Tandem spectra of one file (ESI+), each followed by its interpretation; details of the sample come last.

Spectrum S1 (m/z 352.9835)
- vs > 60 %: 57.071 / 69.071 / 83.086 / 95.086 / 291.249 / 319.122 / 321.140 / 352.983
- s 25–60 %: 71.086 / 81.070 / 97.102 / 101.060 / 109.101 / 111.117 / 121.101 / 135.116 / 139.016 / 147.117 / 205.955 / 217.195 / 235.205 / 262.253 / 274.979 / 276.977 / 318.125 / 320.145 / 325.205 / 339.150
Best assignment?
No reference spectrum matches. Formula: undetermined. Low-mass fragments fit 121.101 C9H13+, 111.117 C8H15+, 109.101 C8H13+, 101.060 C5H9O2+, 97.102 C7H13+, 95.086 C7H11+, 83.086 C6H11+, 81.070 C6H9+, 71.086 C5H11+, 69.071 C5H9+. tR 30.6 min.

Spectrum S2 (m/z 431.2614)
- vs > 60 %: 431.263 [C20H40NaO8+ precursor]
- m 5–25 %: 98.985
- w ≤ 5 %: 57.071 [C4H9+] / 59.050 [C3H7O+] / 69.070 [C5H9+] / 79.055 [C6H7+] / 81.070 [C6H9+] / 86.097 / 89.060 [C4H9O2+] / 91.058 / 95.086 [C7H11+] / 104.108 / 184.074 / 208.953 / 311.294 / 371.243 [C20H35O6+] / 385.263
Identity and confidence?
C20H40NaO8+; most likely C20H40O8 as [M+Na]+. No structure assigned. Another ion of the same compound would help confirm this. tR 30.6 min.

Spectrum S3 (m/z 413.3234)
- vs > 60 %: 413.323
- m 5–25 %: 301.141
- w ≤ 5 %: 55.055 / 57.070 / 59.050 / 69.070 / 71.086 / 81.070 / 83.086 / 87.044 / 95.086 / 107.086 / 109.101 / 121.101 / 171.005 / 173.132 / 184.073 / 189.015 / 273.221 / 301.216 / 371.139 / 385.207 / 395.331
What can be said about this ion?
Best ion formula, uncertain: C22H46NaO5+. Another ion of the same compound would help confirm this. tR 30.3 min.

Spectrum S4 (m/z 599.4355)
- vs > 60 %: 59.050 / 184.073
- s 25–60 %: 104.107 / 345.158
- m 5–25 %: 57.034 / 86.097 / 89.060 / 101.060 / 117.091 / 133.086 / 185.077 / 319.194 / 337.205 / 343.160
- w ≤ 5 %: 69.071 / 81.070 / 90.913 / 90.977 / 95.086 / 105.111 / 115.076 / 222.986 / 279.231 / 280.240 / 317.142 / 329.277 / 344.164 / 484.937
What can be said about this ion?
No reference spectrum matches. Formula: undetermined. Low-mass fragments fit 133.086 C6H13O3+, 117.091 C6H13O2+, 104.107 C5H14NO+, 101.060 C5H9O2+, 89.060 C4H9O2+, 86.097 C5H12N+, 57.034 C3H5O+. Often a marker: 104.107 (choline); isomers are possible. tR 30.6 min.

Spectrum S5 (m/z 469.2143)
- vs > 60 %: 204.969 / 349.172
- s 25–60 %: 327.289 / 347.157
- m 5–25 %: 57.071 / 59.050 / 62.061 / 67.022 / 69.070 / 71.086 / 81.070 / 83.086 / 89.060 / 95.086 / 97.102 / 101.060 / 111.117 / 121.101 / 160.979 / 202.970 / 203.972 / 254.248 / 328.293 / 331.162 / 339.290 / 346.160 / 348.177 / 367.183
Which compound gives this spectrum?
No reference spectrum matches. Formula: undetermined. Low-mass fragments fit 121.101 C9H13+, 111.117 C8H15+, 101.060 C5H9O2+, 97.102 C7H13+, 95.086 C7H11+, 89.060 C4H9O2+, 83.086 C6H11+, 81.070 C6H9+, 71.086 C5H11+, 69.070 C5H9+, 62.061 C2H8NO+, 59.050 C3H7O+. Often a marker: 89.060 (polyethylene glycol unit); isomers are possible. tR 30.2 min.

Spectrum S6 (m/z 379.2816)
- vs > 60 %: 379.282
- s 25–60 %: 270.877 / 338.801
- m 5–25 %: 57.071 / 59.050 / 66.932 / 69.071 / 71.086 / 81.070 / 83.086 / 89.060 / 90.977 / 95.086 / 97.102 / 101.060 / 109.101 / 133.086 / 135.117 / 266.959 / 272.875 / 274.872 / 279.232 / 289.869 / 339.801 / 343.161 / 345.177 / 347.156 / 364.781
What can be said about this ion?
C21H40NaO4+; most likely C21H40O4 as [M+Na]+. No structure assigned. tR 30.4 min.

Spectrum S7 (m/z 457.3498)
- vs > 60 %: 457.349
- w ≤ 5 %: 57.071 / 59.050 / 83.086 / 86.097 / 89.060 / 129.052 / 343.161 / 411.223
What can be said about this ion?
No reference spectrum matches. Formula: undetermined. Low-mass fragments fit 89.060 C4H9O2+, 86.097 C5H12N+, 83.086 C6H11+, 59.050 C3H7O+, 57.071 C4H9+. Often a marker: 89.060 (polyethylene glycol unit), 86.097 (leucine or isoleucine immonium); isomers are possible. tR 30.5 min.

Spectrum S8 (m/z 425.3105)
- vs > 60 %: 59.050 [C3H7O+]
- s 25–60 %: 161.029
- m 5–25 %: 57.034 [C3H5O+] / 101.060 [C5H9O2+] / 117.091 [C6H13O2+] / 285.242 / 341.254 / 365.193 / 379.252
- w ≤ 5 %: 57.071 [C4H9+] / 69.071 / 71.086 / 81.071 / 83.086 / 89.060 / 95.086 / 97.102 / 99.081 / 123.118 / 133.086 / 162.031 / 179.040 / 184.074 / 266.249 / 323.230 / 342.259 / 359.264 / 380.258
Identity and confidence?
[M+H]+ of C21H44O8; probably PPG (7), CC(O)COC(C)COC(C)COC(C)COC(C)COC(C)COC(C)CO or a near isomer. Likely class: Organooxygen compounds. tR 30.2 min.
Candidates for C21H44O8 [M+H]+, with the chance of each: 0.26 PPG (7), CC(O)COC(C)COC(C)COC(C)COC(C)COC(C)COC(C)CO; 0.06 CC(O)COCC(C)OCC(C)OCC(C)OCC(C)OCC(C)OCC(C)O; 0.68 not listed

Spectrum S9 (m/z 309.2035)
- vs > 60 %: 59.050 [C3H7O+] / 309.203 [C16H30NaO4+ precursor]
- m 5–25 %: 57.034 [C3H5O+] / 117.091 [C6H13O2+] / 221.151 / 294.836 / 295.211 / 307.135
- w ≤ 5 %: 57.071 / 67.093 / 69.070 / 111.042 [C4H8NaO2+] / 111.117 [C8H15+] / 149.060 / 181.086 / 260.875 / 280.850
Which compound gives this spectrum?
Tentatively 2,2,4-Trimethyl-1,3-pentadienol diisobutyrate, CC(C)C(=O)OCC(C)(C)C(OC(=O)C(C)C)C(C)C (C16H30O4, [M+Na]+). tR 30.3 min.
Candidates for C16H30O4 [M+Na]+, with the chance of each: 0.52 2,2,4-Trimethyl-1,3-pentadienol diisobutyrate, CC(C)C(=O)OCC(C)(C)C(OC(=O)C(C)C)C(C)C; 0.48 not listed

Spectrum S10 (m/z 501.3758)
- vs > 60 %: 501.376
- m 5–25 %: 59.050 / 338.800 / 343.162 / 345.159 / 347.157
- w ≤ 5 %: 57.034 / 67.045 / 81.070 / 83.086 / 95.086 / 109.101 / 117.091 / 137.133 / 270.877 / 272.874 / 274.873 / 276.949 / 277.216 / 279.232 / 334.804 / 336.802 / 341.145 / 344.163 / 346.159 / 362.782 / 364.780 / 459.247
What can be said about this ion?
Best ion formula, uncertain: C26H54NaO7+. Another ion of the same compound would help confirm this. tR 30.3 min.

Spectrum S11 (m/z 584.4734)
- vs > 60 %: 89.060 [C4H9O2+]
- s 25–60 %: 71.086 [C5H11+] / 133.086 [C6H13O3+]
- m 5–25 %: 57.071 [C4H9+] / 73.065 [C4H9O+] / 85.102 [C6H13+] / 101.060 [C5H9O2+] / 177.112 [C8H17O4+] / 321.228 [C16H33O6+]
- w ≤ 5 %: 59.050 / 86.097 / 87.045 / 97.101 / 99.044 / 107.070 / 117.091 / 146.981 / 468.163
Which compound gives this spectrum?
[M+NH4]+ of C30H62O9; a weak lead is CCCCCCCCCCCCCCOCCOCCOCCOCCOCCOCCOCCOCCO or something close to it. Likely class: Organooxygen compounds. tR 30.4 min.
Candidates for C30H62O9 [M+NH4]+, with the chance of each: 0.59 CCCCCCCCCCCCCCOCCOCCOCCOCCOCCOCCOCCOCCO; 0.41 not listed

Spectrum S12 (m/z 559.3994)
- vs > 60 %: 59.050 [C3H7O+]
- s 25–60 %: 67.026 / 85.029 [C4H5O2+] / 117.091 [C6H13O2+] / 257.226 / 379.338 [C28H43+]
- m 5–25 %: 69.071 [C5H9+] / 81.070 [C6H9+] / 87.045 [C4H7O2+] / 95.086 [C7H11+] / 104.107 / 109.101 [C8H13+] / 121.101 [C9H13+] / 127.039 [C6H7O3+] / 145.049 / 147.117 [C11H15+] / 161.132 [C12H17+] / 187.148 [C14H19+] / 201.164 [C15H21+] / 255.211 [C19H27+] / 267.213 / 341.238 / 343.163 / 345.157 / 397.348 [C28H45O+] / 401.203 / 403.201 / 542.459
Which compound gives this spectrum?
Best ion formula, uncertain: C34H55O6+. tR 30.2 min.

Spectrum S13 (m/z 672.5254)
- vs > 60 %: 89.060 [C4H9O2+]
- s 25–60 %: 71.086 [C5H11+] / 133.086 [C6H13O3+]
- m 5–25 %: 57.071 [C4H9+] / 59.050 [C3H7O+] / 73.065 [C4H9O+] / 85.102 [C6H13+] / 117.091 [C6H13O2+] / 177.113 [C8H17O4+]
- w ≤ 5 %: 55.055 / 69.070 / 83.086 / 87.045 [C4H7O2+] / 97.102 / 101.060 [C5H9O2+] / 104.107 / 109.102 / 111.117 / 125.133 / 129.022 / 173.943 / 227.950 / 289.039 / 340.031 / 378.285 / 395.915 / 509.017 / 555.191
Annotation?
[M+NH4]+ of C34H70O11; a weak lead is CCCCCCCCCCCCCCOCCOCCOCCOCCOCCOCCOCCOCCOCCOCCO or something close to it. Likely class: Organooxygen compounds. tR 30.6 min.
Candidates for C34H70O11 [M+NH4]+, with the chance of each: 0.59 CCCCCCCCCCCCCCOCCOCCOCCOCCOCCOCCOCCOCCOCCOCCO; 0.41 not listed

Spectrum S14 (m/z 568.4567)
- vs > 60 %: 368.352 [C23H46NO2+]
- s 25–60 %: 89.060 / 123.117 [C9H15+] / 353.182
- m 5–25 %: 57.071 [C4H9+] / 71.086 [C5H11+] / 81.070 [C6H9+] / 85.102 [C6H13+] / 133.086 / 221.951 / 277.977 / 311.294 / 354.184 / 369.357 / 507.184 / 568.456 [C33H62NO6+ precursor]
- w ≤ 5 %: 59.050 / 62.061 / 102.092 [C5H12NO+] / 371.191 / 394.367 / 505.172
Which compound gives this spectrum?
Best ion formula, uncertain: C33H62NO6+. tR 30.2 min.

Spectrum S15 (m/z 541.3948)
- vs > 60 %: 59.050 [C3H7O+]
- s 25–60 %: 89.060 [C4H9O2+]
- m 5–25 %: 57.034 [C3H5O+] / 57.071 [C4H9+] / 71.086 [C5H11+] / 85.102 [C6H13+] / 101.060 [C5H9O2+] / 117.091 [C6H13O2+] / 133.086 [C6H13O3+] / 221.950 / 301.217 / 477.254 / 495.262
- w ≤ 5 %: 69.070 / 73.065 / 87.044 / 90.063 / 115.076 / 121.102 / 177.112 / 274.952 / 277.977 / 481.169
Which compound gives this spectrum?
[M+H]+ of C27H56O10; probably PPG (9), CC(O)COC(C)COC(C)COC(C)COC(C)COC(C)COC(C)COC(C)COC(C)CO or a near isomer. tR 30.4 min.
Candidates for C27H56O10 [M+H]+, with the chance of each: 0.49 PPG (9), CC(O)COC(C)COC(C)COC(C)COC(C)COC(C)COC(C)COC(C)COC(C)CO; 0.51 not listed

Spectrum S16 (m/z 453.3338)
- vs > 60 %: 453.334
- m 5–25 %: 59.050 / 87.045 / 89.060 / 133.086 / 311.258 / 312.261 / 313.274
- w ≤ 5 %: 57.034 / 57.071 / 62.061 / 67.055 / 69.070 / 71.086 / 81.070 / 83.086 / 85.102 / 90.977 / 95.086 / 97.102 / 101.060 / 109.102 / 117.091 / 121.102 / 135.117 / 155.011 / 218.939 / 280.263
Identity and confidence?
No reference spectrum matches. Formula: undetermined. Low-mass fragments fit 135.117 C10H15+, 133.086 C6H13O3+, 121.102 C9H13+, 117.091 C6H13O2+, 109.102 C8H13+, 101.060 C5H9O2+, 97.102 C7H13+, 95.086 C7H11+, 89.060 C4H9O2+, 87.045 C4H7O2+, 85.102 C6H13+, 83.086 C6H11+, 81.070 C6H9+, 71.086 C5H11+, 69.070 C5H9+, 67.055 C5H7+, 62.061 C2H8NO+, 59.050 C3H7O+, 57.071 C4H9+, 57.034 C3H5O+. Often a marker: 133.086 (polyethylene glycol unit), 89.060 (polyethylene glycol unit); isomers are possible. tR 30.4 min.

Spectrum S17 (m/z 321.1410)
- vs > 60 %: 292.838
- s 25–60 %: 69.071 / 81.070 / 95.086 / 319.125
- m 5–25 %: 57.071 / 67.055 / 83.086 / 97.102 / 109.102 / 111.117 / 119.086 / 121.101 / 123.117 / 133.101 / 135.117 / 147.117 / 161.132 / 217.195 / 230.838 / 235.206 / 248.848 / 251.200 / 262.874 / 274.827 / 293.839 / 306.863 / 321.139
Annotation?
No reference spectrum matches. Formula: undetermined. Low-mass fragments fit 135.117 C10H15+, 133.101 C10H13+, 123.117 C9H15+, 121.101 C9H13+, 119.086 C9H11+, 111.117 C8H15+, 109.102 C8H13+, 97.102 C7H13+, 95.086 C7H11+, 83.086 C6H11+, 81.070 C6H9+, 69.071 C5H9+, 67.055 C5H7+, 57.071 C4H9+. tR 30.5 min.

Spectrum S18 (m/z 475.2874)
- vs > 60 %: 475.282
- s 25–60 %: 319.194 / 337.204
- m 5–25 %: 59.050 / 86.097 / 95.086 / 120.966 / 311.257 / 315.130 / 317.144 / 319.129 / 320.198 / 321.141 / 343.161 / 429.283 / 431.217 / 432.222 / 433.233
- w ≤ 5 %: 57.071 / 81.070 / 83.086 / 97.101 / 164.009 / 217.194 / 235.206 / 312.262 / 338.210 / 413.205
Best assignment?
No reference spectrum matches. Formula: undetermined. Losses from the precursor: CH2O2 to 429.283. Low-mass fragments fit 97.101 C7H13+, 95.086 C7H11+, 86.097 C5H12N+, 83.086 C6H11+, 81.070 C6H9+, 57.071 C4H9+. tR 30.2 min.

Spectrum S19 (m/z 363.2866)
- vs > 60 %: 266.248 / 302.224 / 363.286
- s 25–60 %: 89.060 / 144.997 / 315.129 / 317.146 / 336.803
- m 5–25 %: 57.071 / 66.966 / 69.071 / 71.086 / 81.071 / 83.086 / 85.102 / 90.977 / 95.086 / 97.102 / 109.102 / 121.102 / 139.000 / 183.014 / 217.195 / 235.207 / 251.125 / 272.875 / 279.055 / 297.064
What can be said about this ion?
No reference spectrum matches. Formula: undetermined. Low-mass fragments fit 121.102 C9H13+, 109.102 C8H13+, 97.102 C7H13+, 95.086 C7H11+, 89.060 C4H9O2+, 85.102 C6H13+, 83.086 C6H11+, 57.071 C4H9+. Often a marker: 89.060 (polyethylene glycol unit); isomers are possible. tR 30.4 min.

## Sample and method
Organism: Bathymodiolus azoricus
Instrument: Q Exactive
Preparation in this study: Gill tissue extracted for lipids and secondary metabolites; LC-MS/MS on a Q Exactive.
Material: gill tissue
Dataset: Bathymodiolus comp
Keywords: metabolomics
